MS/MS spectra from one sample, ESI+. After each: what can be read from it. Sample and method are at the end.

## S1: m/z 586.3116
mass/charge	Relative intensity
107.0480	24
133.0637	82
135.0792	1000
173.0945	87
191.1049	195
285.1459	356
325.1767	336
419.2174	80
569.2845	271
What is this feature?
[M+NH4]+ of C36H40O6; a weak lead is CC(C)(c1ccc(O)cc1)c1ccc(OCC(O)COc2ccc(C(C)(C)c3ccc(OCC4CO4)cc3)cc2)cc1 or something close to it. Class: Benzene and substituted derivatives. It comes off at 962 s.
Peak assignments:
- 569.2845 C36H41O6+
- 419.2174 C27H31O4+
- 325.1767 C21H25O3+
- 285.1459 C18H21O3+
- 191.1049 C12H15O2+
- 173.0945 C12H13O+
- 135.0792 C9H11O+
- 133.0637 C9H9O+
Possible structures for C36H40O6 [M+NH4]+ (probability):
- CC(C)(c1ccc(O)cc1)c1ccc(OCC(O)COc2ccc(C(C)(C)c3ccc(OCC4CO4)cc3)cc2)cc1 22%
- CC1(C)c2ccc(cc2)OCC(O)COc2ccc(cc2)C(C)(C)c2ccc(cc2)OCC(O)COc2ccc1cc2 22%
- none of these 56%

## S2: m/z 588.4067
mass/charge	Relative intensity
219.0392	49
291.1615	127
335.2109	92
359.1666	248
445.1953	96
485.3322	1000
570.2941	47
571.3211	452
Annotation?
Tentative composition C31H58NO9+. This scan alone may not settle the call. It comes off at 985 s.
Peak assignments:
- 485.3322 C26H47NO7+•
- 359.1666 C17H27O8+

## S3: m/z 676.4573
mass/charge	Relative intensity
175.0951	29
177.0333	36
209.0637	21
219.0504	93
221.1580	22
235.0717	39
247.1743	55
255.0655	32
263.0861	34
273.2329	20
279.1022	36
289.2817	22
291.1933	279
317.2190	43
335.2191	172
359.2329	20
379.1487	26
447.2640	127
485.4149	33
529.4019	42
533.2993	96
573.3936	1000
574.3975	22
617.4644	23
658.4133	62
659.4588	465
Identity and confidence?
[M+NH4]+ of C35H62O11; a weak lead is CCCCCCCCCc1ccc(OCCOCCOCCOCCOCCOCCOCCOCCOCCOCC=O)cc1 or something close to it. This scan alone may not settle the call. It comes off at 952 s.
Peak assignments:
- 573.3936 C31H57O9+
- 335.2191 C20H31O4+
- 291.1933 C18H27O3+
Possible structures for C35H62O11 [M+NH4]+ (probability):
- CCCCCCCCCc1ccc(OCCOCCOCCOCCOCCOCCOCCOCCOCCC(=O)OC)cc1 30%
- CCCCCCCCCc1ccc(OCCOCCOCCOCCOCCOCCOCCOCCOCCOC(C)=O)cc1 15%
- CCCCCCCCCc1ccc(OCCOCCOCCOCCOCCOCCOCCOCCOCCOCC=O)cc1 4%
- none of these 51%

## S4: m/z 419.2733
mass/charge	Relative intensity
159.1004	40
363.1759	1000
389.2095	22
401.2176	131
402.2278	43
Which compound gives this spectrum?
Composition C23H40NaO5+; not identified further. Another ion of the same compound would help confirm this. Some main peaks are unassigned, so the spectrum may be mixed. It comes off at 983 s.

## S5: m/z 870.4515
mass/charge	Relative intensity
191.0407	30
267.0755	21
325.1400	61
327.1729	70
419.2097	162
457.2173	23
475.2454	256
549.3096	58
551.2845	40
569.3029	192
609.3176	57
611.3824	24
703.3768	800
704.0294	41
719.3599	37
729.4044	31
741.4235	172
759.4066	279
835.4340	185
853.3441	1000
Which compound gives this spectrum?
Tentative composition C54H64NO9+. This scan alone may not settle the call. It comes off at 979 s.
Peak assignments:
- 759.4066 C48H57NO7+•
- 741.4235 C53H57O3+
- 703.3768 C42H55O9+
- 609.3176 C39H45O6+
- 569.3029 C43H39N+•
- 549.3096 C41H41O+
- 475.2454 C30H35O5+
- 327.1729 C24H23O+
- 325.1400 C20H21O4+

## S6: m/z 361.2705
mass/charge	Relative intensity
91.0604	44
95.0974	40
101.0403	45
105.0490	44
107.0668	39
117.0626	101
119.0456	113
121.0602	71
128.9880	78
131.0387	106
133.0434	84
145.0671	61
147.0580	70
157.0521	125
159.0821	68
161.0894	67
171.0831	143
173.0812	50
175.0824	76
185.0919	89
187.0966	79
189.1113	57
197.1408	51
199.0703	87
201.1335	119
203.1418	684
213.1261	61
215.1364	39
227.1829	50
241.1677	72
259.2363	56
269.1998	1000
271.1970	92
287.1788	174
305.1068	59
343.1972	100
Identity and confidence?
Tentative composition C23H37O3+. Some main peaks are unassigned, so the spectrum may be mixed. It comes off at 945 s.

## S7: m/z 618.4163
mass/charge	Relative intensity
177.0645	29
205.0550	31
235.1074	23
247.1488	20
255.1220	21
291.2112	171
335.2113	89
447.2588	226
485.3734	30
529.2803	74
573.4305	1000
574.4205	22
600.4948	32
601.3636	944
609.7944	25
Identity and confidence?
Tentative composition C32H60NO10+. This scan alone may not settle the call. Some main peaks are unassigned, so the spectrum may be mixed. It comes off at 950 s.

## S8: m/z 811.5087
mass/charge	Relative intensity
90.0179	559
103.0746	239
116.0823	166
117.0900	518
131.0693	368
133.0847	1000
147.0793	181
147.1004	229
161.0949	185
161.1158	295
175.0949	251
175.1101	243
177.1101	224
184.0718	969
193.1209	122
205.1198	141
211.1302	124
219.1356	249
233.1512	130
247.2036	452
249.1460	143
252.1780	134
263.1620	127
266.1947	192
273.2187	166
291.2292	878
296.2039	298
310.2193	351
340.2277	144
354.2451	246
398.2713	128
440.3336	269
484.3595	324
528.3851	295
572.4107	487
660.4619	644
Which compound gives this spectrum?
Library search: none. Formula: undetermined. Small ions: 161.1158 C8H17O3+, 147.1004 C7H15O3+, 133.0847 C6H13O3+, 131.0693 C6H11O3+, 117.0900 C6H13O2+, 103.0746 C5H11O2+. It comes off at 958 s.

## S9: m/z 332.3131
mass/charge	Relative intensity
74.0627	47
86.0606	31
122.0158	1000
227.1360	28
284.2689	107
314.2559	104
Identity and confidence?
Tentative composition C19H42NO3+. This scan alone may not settle the call. It comes off at 986 s.

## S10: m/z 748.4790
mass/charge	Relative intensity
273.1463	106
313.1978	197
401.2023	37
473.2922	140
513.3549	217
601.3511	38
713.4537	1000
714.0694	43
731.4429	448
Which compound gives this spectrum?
Tentative composition C38H70NO13+. This scan alone may not settle the call. It comes off at 977 s.

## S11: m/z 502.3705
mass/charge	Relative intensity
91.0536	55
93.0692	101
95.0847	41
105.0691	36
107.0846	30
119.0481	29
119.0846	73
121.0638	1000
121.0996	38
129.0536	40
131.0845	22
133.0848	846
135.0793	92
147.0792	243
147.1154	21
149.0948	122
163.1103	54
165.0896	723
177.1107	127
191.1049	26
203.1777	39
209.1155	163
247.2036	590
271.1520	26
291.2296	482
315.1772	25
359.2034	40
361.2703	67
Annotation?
[M+NH4]+ of C27H48O7; a weak lead is CCCCCCCCCc1ccc(OCCOCCOCCOCCOCCOCCO)cc1 or something close to it. Class: Benzene and substituted derivatives. It comes off at 977 s.
Peak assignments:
- 247.2036 C17H27O+
- 209.1155 C12H17O3+
- 165.0896 C10H13O2+
- 163.1103 C11H15O+
- 149.0948 C10H13O+
- 147.0792 C10H11O+
- 135.0793 C9H11O+
- 129.0536 C6H9O3+
- 121.0638 C8H9O+
- 119.0846 C9H11+
- 95.0847 C7H11+
- 93.0692 C7H9+
- 91.0536 C7H7+
Possible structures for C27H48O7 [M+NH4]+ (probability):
- CCCCCCCCCc1ccc(OCCOCCOCCOCCOCCOCCO)cc1 37%
- CCCCCCC(C)(C)c1ccc(OCCOCCOCCOCCOCCOCCO)cc1 29%
- CCC(C)CCC(CC)c1ccc(OCCOCCOCCOCCOCCOCCO)cc1 4%
- none of these 30%

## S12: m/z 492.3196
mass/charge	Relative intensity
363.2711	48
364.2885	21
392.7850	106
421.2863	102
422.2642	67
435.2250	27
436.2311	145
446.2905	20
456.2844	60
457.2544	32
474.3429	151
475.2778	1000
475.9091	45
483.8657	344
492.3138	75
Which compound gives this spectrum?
Tentative composition C28H47NO4P+. Another ion of the same compound would help confirm this. Some main peaks are unassigned, so the spectrum may be mixed. It comes off at 961 s.

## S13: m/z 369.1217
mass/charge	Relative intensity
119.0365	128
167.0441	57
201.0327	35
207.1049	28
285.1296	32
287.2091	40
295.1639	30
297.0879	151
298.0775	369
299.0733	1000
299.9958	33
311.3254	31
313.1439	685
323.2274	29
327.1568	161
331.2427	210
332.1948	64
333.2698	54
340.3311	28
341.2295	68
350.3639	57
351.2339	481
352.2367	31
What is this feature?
Composition C21H22O4P+; not identified further. This scan alone may not settle the call. It comes off at 944 s.

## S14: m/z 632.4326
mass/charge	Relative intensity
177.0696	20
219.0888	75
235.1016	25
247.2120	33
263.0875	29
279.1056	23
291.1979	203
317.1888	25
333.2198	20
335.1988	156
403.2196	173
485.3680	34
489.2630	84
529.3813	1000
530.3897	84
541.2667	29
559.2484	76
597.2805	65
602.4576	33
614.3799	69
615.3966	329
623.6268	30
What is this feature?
Tentative composition C33H62NO10+. This scan alone may not settle the call. It comes off at 967 s.

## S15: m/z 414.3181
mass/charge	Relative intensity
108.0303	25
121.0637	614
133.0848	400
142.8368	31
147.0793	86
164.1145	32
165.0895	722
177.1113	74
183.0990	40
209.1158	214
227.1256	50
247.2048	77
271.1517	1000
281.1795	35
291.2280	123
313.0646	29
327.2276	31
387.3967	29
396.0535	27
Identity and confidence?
Ion C23H44NO5+, likely [M+NH4]+ of C23H40O5; structure open. It comes off at 980 s.
Peak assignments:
- 271.1517 C14H23O5+
- 227.1256 C12H19O4+
- 209.1158 C12H17O3+
- 165.0895 C10H13O2+
- 147.0793 C10H11O+
- 121.0637 C8H9O+
Possible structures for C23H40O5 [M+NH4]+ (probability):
- CCCCCCC(C)(C)c1ccc(OCCOCCOCCOCCO)cc1 30%
- none of these 70%

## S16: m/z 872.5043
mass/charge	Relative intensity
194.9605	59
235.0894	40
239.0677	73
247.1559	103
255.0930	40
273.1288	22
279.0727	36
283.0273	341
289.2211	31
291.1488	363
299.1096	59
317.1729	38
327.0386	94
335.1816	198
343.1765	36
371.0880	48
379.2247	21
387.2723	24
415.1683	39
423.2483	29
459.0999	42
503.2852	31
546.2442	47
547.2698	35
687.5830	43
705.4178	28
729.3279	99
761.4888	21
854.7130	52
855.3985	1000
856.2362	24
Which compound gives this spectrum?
Tentative composition C48H74NO13+. This scan alone may not settle the call. It comes off at 946 s.

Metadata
Sample origin: Homo sapiens
MS platform: LTQ Orbitrap Velos
Preparation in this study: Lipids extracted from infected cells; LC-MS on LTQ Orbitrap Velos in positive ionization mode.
Run details: material: cells; strain: 2B4; method: lipidomics, positive ionization, LTQ Orbitrap Velos; time: 36 h post-infection; treatment: icSARS-CoV infection; dose: MOI 5
Project: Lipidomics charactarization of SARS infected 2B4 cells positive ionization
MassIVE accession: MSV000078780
